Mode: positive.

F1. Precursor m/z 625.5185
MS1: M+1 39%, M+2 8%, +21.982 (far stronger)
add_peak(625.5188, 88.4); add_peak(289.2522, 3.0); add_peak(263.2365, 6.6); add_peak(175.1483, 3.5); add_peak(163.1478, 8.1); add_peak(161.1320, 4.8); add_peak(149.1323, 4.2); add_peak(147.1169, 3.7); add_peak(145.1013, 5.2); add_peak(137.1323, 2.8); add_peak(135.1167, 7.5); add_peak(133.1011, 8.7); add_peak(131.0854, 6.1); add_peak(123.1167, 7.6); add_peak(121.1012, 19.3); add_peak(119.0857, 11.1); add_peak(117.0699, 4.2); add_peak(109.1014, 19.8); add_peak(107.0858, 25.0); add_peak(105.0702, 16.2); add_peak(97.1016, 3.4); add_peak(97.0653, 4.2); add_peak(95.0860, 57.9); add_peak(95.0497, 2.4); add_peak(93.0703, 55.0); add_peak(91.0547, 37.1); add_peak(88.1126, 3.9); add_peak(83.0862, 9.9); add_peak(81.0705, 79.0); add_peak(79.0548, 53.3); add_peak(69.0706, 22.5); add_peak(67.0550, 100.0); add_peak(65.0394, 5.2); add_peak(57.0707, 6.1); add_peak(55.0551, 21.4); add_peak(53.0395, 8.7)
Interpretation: Ion C41H69O4+, likely [M+H-H2O]+ of C41H70O5; structure open. Likely class: Glycerolipids. RT = 14.9 min Collision energy 40.

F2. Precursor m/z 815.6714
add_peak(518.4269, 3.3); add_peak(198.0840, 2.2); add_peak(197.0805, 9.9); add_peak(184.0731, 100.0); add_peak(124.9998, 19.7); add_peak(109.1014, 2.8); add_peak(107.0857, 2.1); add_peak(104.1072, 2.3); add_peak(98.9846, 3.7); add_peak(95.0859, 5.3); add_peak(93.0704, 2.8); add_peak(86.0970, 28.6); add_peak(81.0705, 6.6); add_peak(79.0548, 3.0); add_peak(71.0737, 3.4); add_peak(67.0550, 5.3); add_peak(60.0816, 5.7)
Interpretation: By mass alone: 95.0859 C7H11+, 86.0970 C5H12N+, 81.0705 C6H9+, 67.0550 C5H7+, 60.0816 C3H10N+. Formula: undetermined. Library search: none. The spectrum may be mixed. RT = 14.9 min Collision energy 40.

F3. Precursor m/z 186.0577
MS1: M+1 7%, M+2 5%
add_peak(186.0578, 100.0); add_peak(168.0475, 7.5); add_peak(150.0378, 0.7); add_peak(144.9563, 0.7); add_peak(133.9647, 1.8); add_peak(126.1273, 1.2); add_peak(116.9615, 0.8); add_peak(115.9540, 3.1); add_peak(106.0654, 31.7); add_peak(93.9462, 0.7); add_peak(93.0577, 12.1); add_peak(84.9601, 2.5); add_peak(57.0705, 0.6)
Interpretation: Losses from the precursor: H2O to 168.0475. Best ion formula, uncertain: C8H12NO2S+. The call may need more than this one scan. RT = 14.9 min Collision energy 40.

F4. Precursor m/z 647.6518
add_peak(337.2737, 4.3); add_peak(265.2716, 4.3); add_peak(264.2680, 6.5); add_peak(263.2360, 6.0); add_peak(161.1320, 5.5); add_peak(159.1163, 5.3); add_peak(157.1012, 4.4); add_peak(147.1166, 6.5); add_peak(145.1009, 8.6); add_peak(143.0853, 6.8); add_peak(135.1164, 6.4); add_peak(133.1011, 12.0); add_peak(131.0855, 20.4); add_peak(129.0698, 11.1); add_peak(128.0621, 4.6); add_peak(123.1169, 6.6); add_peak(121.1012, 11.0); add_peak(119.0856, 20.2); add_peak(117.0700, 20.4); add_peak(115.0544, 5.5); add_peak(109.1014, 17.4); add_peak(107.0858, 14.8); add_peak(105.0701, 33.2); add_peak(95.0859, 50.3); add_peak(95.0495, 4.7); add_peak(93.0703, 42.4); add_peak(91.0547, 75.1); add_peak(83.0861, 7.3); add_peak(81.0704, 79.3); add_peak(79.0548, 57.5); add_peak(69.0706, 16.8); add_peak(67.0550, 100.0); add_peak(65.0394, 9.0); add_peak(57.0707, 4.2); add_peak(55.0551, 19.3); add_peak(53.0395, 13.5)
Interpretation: Tentatively the lipid Cer 43:1;O2 (C43H85NO3, [M+H-H2O]+). The selected precursor is its M+1 isotope peak. The spectrum may be mixed. RT = 14.9 min Collision energy 40.

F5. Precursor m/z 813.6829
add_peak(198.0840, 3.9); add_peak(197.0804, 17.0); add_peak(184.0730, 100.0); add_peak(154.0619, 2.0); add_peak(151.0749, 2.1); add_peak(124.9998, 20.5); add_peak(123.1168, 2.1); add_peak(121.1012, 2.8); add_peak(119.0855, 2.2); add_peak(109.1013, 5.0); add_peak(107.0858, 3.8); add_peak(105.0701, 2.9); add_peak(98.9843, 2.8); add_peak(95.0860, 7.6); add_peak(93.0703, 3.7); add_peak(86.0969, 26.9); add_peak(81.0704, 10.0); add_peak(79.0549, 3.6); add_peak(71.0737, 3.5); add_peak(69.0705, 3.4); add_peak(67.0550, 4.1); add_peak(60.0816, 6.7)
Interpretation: By mass alone: 95.0860 C7H11+, 86.0969 C5H12N+, 81.0704 C6H9+, 60.0816 C3H10N+. Formula: undetermined. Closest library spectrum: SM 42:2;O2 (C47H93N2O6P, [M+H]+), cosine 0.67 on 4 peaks; too weak to name it. The spectrum may be mixed. RT = 14.9 min Collision energy 40.

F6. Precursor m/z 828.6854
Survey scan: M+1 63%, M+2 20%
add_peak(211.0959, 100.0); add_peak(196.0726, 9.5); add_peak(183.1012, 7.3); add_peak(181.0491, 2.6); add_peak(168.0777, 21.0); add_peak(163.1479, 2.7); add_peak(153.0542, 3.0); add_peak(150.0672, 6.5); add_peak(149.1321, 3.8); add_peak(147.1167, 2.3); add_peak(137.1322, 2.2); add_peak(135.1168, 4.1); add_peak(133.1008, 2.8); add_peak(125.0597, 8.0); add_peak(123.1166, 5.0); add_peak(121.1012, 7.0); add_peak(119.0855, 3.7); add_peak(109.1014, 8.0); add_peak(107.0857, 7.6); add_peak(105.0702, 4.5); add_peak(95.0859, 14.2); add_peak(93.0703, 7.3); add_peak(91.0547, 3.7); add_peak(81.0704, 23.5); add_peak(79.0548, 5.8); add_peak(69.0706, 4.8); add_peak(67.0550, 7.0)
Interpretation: Best ion formula, uncertain: C55H90NO4+. RT = 15.0 min Collision energy 40.

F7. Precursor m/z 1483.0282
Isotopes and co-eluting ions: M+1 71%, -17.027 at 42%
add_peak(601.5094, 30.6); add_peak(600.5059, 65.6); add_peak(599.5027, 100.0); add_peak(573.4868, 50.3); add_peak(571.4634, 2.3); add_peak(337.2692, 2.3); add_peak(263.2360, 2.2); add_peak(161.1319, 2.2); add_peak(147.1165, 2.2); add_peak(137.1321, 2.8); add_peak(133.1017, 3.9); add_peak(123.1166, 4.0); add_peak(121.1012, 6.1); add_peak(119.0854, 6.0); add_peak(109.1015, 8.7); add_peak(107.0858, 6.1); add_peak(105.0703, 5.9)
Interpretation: By mass alone: 121.1012 C9H13+, 119.0854 C9H11+, 109.1015 C8H13+, 107.0858 C8H11+, 105.0703 C8H9+. Formula: undetermined. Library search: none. RT = 15.0 min Collision energy 40.

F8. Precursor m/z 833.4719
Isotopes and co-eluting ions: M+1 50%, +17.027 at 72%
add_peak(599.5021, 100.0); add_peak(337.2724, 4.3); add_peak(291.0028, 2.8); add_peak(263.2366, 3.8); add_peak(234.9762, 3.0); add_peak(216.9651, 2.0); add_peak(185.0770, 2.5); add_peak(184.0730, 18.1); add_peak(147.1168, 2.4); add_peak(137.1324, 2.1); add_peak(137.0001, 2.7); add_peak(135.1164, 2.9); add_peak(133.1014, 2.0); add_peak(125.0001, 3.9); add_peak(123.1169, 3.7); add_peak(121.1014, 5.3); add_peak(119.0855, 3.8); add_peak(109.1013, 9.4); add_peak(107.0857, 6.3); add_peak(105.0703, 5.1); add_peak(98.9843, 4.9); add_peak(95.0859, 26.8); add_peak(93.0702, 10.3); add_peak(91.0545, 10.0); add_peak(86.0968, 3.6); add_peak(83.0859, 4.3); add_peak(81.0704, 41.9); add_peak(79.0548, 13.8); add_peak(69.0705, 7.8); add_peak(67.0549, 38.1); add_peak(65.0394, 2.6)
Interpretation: By mass alone: 109.1013 C8H13+, 95.0859 C7H11+, 93.0702 C7H9+, 91.0545 C7H7+, 81.0704 C6H9+, 79.0548 C6H7+, 69.0705 C5H9+, 67.0549 C5H7+. Formula: undetermined. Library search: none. RT = 15.0 min Collision energy 40.

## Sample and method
Organism or sample type: Mus musculus
Mass spectrometer: Thermo Q Exactive Plus Orbitrap
Method: positive ion mode, reversed phase C18
Treatment: transverse aortic constriction
Time: 2 weeks post-surgery
Genotype: Fgf21 floxed control (wild type)
Material: heart
Sample: surgery: TAC
Dataset: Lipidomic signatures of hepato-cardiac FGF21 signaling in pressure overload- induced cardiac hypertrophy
